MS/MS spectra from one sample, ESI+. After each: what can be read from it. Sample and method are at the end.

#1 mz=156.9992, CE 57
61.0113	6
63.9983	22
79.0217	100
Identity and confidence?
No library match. Ranked ion formulas (unconfirmed): C3H9O3S2+ (87% of fragment height). The spectrum may be mixed. It comes off at 35 s.

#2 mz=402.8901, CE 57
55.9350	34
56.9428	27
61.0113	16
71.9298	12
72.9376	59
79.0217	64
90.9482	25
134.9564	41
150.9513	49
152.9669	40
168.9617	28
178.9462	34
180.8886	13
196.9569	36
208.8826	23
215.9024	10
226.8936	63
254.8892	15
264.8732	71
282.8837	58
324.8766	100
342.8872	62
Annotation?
Reads as inorganic or metal-containing ion. Confidence 0.80. It comes off at 35 s.

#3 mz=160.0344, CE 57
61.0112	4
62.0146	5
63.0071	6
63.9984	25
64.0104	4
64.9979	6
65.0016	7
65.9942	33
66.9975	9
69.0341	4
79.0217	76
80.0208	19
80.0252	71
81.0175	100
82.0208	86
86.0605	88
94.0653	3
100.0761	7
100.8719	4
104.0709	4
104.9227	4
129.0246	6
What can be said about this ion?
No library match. Formula: undetermined. It comes off at 36 s.

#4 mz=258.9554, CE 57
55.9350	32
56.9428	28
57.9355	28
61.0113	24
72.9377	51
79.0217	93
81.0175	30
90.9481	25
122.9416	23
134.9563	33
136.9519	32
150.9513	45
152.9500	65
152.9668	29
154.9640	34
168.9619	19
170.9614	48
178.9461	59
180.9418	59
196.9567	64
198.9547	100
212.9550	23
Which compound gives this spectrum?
Reads as inorganic or metal-containing ion. Confidence 0.80. It comes off at 36 s.

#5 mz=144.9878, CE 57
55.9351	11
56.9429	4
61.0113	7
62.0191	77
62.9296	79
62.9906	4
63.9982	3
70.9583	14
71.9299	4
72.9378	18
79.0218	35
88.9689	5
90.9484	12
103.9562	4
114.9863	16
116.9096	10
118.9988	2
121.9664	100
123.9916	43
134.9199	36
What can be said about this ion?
Reads as inorganic or metal-containing ion. Confidence 0.80. It comes off at 39 s.

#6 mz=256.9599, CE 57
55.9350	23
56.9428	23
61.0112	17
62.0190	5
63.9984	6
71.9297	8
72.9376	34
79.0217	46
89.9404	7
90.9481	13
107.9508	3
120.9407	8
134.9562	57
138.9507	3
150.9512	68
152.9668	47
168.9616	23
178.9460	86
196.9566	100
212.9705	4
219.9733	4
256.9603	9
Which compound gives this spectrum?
Reads as inorganic or metal-containing ion. Confidence 0.80. It comes off at 39 s.

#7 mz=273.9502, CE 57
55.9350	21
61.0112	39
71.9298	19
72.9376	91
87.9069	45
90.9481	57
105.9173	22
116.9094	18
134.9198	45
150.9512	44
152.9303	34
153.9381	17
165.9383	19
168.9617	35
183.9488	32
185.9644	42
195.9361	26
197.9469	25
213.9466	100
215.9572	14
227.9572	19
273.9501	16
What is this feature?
Reads as inorganic or metal-containing ion. Confidence 0.80. It comes off at 39 s.

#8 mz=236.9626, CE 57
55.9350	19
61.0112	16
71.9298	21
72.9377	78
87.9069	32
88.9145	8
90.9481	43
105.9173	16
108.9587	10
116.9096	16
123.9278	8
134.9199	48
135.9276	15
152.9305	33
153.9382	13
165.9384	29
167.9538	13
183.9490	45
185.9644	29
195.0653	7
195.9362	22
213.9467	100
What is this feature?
Reads as inorganic or metal-containing ion. Confidence 0.80. It comes off at 41 s.

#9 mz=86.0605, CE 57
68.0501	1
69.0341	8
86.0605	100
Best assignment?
Tentatively 2-Pyrrolidinone, OC1=NCCC1 or a related isomer (C4H7NO, [M+H]+). Confidence 0.67. It comes off at 43 s.
Assigned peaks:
- 86.0605 = C4H8NO+ (precursor)
- 69.0341 = C4H5O+ loss of NH3
- 68.0501 = C4H6N+ loss of H2O
Chance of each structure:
- 2-Pyrrolidinone, OC1=NCCC1 as [M+H]+ 44%
- gamma-Aminobutyric acid, NCCCC(=O)O as [M+H-H2O]+ 5%
- not listed 51%

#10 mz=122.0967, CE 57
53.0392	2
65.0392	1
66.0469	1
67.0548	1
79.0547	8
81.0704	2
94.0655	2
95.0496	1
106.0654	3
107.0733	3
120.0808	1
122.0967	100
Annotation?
[M+H]+ of C8H11N; best candidate, uncertain: 2,4,6-Trimethylpyridine, Cc1cc(C)nc(C)c1. Class: Pyridines and derivatives. Confidence 0.50. It comes off at 43 s.
Assigned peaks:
- 122.0967 = C8H12N+ (precursor)
- 107.0733 = C7H9N+•
- 106.0654 = C7H8N+ loss of CH4
- 94.0655 = C6H8N+ loss of C2H4
- 81.0704 = C6H9+ loss of C2H3N
- 79.0547 = C6H7+ loss of C2H5N
- 67.0548 = C5H7+ loss of C3H5N
- 65.0392 = C5H5+ loss of C3H7N
- 53.0392 = C4H5+ loss of C4H7N
Chance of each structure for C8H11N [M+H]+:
- 2,4,6-Trimethylpyridine, Cc1cc(C)nc(C)c1 50%
- 2,3,6-trimethylpyridine, Cc1ccc(C)c(C)n1 6%
- not listed 44%

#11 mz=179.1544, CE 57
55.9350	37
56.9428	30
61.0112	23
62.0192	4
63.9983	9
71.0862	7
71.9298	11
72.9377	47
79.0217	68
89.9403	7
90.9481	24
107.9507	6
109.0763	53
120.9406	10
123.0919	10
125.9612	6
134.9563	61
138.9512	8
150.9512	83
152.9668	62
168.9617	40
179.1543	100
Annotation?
Best ion formula, uncertain: C11H19N2+. Some main peaks are unassigned, so the spectrum may be mixed. The spectrum may be mixed. It comes off at 43 s.

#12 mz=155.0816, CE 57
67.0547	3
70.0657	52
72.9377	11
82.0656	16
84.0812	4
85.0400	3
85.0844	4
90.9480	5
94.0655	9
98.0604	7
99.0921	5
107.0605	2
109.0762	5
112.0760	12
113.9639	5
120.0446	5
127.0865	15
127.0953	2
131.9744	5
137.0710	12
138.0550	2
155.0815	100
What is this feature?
Likely Cyclo-prolylglycine, O=C1NCC(=O)N2CCCC12 or a close isomer (C7H10N2O2, [M+H]+). Confidence 0.81. It comes off at 44 s.
Assigned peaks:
- 155.0815 = C7H11N2O2+ (precursor)
- 138.0550 = C7H8NO2+ loss of NH3
- 137.0710 = C7H9N2O+ loss of H2O
- 127.0865 = C6H11N2O+ loss of CO
- 120.0446 = C7H6NO+ loss of H2O + NH3
- 112.0760 = C6H10NO+ loss of HNCO
- 109.0762 = C6H9N2+ loss of CH2O2
- 99.0921 = C5H11N2+ loss of C2O2
- 98.0604 = C5H8NO+ loss of C2H3NO
- 94.0655 = C6H8N+ loss of CH3NO2
- 85.0400 = C3H5N2O+ loss of C4H6O
- 84.0812 = C5H10N+ loss of C2HNO2
- 82.0656 = C5H8N+ loss of C2H3NO2
- 70.0657 = C4H8N+ loss of C3H3NO2
- 67.0547 = C5H7+ loss of C2H4N2O2
Chance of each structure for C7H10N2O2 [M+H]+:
- Cyclo-prolylglycine, O=C1NCC(=O)N2CCCC12 81%
- 2,3,4a,5,6,7-hexahydropyrrolo[1,2-c]pyrimidine-1,4-dione, O=C1CNC(=O)N2CCCC12 9%
- 3-prop-2-enylpiperazine-2,5-dione, C=CCC1NC(=O)CNC1=O 4%
- not listed 6%

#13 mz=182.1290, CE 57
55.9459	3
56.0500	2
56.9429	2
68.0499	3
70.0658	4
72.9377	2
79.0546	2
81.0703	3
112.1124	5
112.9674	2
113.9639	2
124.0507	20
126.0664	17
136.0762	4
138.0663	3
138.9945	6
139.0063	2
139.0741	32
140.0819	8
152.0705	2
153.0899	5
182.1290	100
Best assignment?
C9H16N3O+; most likely C9H15N3O as [M+H]+. No structure assigned. Confidence 0.87. It comes off at 45 s.
Assigned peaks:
- 182.1290 = C9H16N3O+ (precursor)
- 153.0899 = C7H11N3O+•
- 140.0819 = C6H10N3O+ loss of C3H6
- 139.0741 = C6H9N3O+•
- 138.0663 = C6H8N3O+ loss of C3H8
- 136.0762 = C8H10NO+ loss of CH6N2
- 126.0664 = C5H8N3O+ loss of C4H8
- 124.0507 = C5H6N3O+ loss of C4H10
- 112.1124 = C7H14N+ loss of C2H2N2O
- 81.0703 = C6H9+
- 79.0546 = C6H7+
- 70.0658 = C4H8N+
- 68.0499 = C4H6N+
- 56.0500 = C3H6N+

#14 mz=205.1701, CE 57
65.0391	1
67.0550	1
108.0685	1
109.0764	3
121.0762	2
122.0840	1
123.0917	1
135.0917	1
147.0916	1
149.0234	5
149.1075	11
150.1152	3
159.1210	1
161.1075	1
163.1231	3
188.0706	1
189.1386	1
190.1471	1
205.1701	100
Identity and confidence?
C13H21N2+; most likely C13H20N2 as [M+H]+. No structure assigned. Confidence 0.85. It comes off at 45 s.
Assigned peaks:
- 205.1701 = C13H21N2+ (precursor)
- 189.1386 = C12H17N2+ loss of CH4
- 163.1231 = C10H15N2+ loss of C3H6
- 161.1075 = C10H13N2+ loss of C3H8
- 150.1152 = C9H14N2+•
- 149.1075 = C9H13N2+ loss of C4H8
- 147.0916 = C9H11N2+ loss of C4H10
- 135.0917 = C8H11N2+ loss of C5H10
- 123.0917 = C7H11N2+ loss of C6H10
- 121.0762 = C7H9N2+ loss of C6H12
- 109.0764 = C6H9N2+ loss of C7H12
- 67.0550 = C5H7+
- 65.0391 = C5H5+

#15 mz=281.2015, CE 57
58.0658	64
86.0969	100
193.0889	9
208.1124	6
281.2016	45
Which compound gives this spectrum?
[M+H]+ of C19H24N2; best candidate, uncertain: imipramine, CN(C)CCCN1c2ccccc2CCc2ccccc21. Class: Benzazepines. Confidence 0.63. It comes off at 47 s.
Assigned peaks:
- 281.2016 = C19H25N2+ (precursor)
- 208.1124 = C15H14N+ loss of C4H11N
- 86.0969 = C5H12N+
- 58.0658 = C3H8N+
Chance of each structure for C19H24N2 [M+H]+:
- imipramine, CN(C)CCCN1c2ccccc2CCc2ccccc21 63%
- CN(C)CCCN1C=CC2=C(CCC=C2)c2ccccc21 7%
- not listed 30%

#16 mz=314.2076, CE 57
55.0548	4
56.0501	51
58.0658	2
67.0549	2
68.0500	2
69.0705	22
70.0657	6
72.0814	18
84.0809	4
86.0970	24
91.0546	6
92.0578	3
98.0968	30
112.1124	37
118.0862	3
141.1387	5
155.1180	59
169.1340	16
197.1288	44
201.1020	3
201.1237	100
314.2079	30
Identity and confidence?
C15H28N3O4+; most likely C15H27N3O4 as [M+H]+. No structure assigned. Class: Carboxylic acids and derivatives. Confidence 0.79. It comes off at 48 s.
Assigned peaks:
- 314.2079 = C15H28N3O4+ (precursor)
- 201.1237 = C9H17N2O3+
- 197.1288 = C10H17N2O2+
- 169.1340 = C9H17N2O+
- 155.1180 = C8H15N2O+
- 141.1387 = C8H17N2+
- 112.1124 = C7H14N+
- 98.0968 = C6H12N+
- 91.0546 = C7H7+
- 86.0970 = C5H12N+
- 72.0814 = C4H10N+
- 70.0657 = C4H8N+
- 69.0705 = C5H9+
- 56.0501 = C3H6N+
- 55.0548 = C4H7+

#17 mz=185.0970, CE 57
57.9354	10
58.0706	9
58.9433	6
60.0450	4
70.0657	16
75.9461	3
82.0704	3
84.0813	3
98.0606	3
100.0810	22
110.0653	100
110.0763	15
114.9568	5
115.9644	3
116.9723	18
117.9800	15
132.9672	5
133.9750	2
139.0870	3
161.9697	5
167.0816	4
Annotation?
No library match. Formula: undetermined. Losses from the precursor: C2H5NO2 to 110.0653. It comes off at 49 s.

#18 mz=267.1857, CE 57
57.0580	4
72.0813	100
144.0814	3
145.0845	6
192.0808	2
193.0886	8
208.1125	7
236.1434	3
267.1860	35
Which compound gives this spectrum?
[M+H]+ of C18H22N2, probably desipramine, CNCCCN1c2ccccc2CCc2ccccc21. Class: Benzazepines. Confidence 0.87. It comes off at 50 s.
Assigned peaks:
- 267.1860 = C18H23N2+ (precursor)
- 208.1125 = C15H14N+ (*CN1c2ccccc2CCc2ccccc21)
- 72.0813 = C4H10N+ (*CCCNC)
Chance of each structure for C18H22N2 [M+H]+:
- desipramine, CNCCCN1c2ccccc2CCc2ccccc21 87%
- not listed 13%

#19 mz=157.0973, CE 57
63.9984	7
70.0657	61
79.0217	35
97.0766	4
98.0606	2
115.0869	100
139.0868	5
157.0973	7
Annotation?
C7H13N2O2+; most likely C7H12N2O2 as [M+H]+. No structure assigned. Confidence 0.82. It comes off at 51 s.
Assigned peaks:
- 157.0973 = C7H13N2O2+ (precursor)
- 139.0868 = C7H11N2O+ loss of H2O
- 115.0869 = C5H11N2O+ loss of C2H2O
- 70.0657 = C4H8N+ loss of C3H5NO2
Chance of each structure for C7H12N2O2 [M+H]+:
- CC(=O)NC1CCCNC1=O 33%
- not listed 67%

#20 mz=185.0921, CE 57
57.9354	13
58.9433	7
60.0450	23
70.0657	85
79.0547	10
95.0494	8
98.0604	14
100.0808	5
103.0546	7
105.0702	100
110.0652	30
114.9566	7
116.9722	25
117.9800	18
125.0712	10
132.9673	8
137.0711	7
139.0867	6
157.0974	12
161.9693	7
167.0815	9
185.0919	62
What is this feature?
Composition C8H13N2O3+; not identified further. It comes off at 51 s.

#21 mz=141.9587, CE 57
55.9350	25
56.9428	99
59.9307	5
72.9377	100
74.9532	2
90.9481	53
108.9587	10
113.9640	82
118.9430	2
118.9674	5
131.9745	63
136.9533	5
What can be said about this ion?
Reads as inorganic or metal-containing ion. Confidence 0.80. It comes off at 52 s.

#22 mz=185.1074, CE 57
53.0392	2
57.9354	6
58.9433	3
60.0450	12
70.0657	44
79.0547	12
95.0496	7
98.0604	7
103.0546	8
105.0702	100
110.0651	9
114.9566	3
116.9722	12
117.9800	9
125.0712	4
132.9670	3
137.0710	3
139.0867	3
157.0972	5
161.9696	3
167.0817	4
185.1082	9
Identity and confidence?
Tentatively 1-[(3-methylphenyl)methyl]pyrazin-1-ium, Cc1cccc(C[n+]2ccncc2)c1 or a related isomer (C12H13N2, [M]+). Confidence 0.52. The spectrum may be mixed. It comes off at 52 s.
Assigned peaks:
- 185.1082 = C12H13N2+ (precursor)
- 105.0702 = C8H9+ loss of C4H4N2
- 103.0546 = C8H7+ loss of C4H6N2
- 79.0547 = C6H7+
- 70.0657 = C4H8N+
Chance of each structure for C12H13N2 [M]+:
- 1-[(3-methylphenyl)methyl]pyrazin-1-ium, Cc1cccc(C[n+]2ccncc2)c1 43%
- 1-[(4-methylphenyl)methyl]pyrazin-1-ium, Cc1ccc(C[n+]2ccncc2)cc1 14%
- 1-[(2-methylphenyl)methyl]pyrazin-1-ium, Cc1ccccc1C[n+]1ccncc1 7%
- 1-(2-phenylethyl)pyrazin-1-ium, c1ccc(CC[n+]2ccncc2)cc1 4%
- not listed 32%

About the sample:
Acquired on: Thermo Q Exactive HF hybrid Orbitrap
Preparation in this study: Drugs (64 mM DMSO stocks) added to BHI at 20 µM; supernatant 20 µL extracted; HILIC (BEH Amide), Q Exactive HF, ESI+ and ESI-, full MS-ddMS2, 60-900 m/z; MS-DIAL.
Sample metadata: run type: pooled QC; material: Media; sample source: bacterial growth media; chromatography: HILIC; ACQUITY UPLC BEH Amide (150 x 2.1mm,1.7um); factor: Pool
Data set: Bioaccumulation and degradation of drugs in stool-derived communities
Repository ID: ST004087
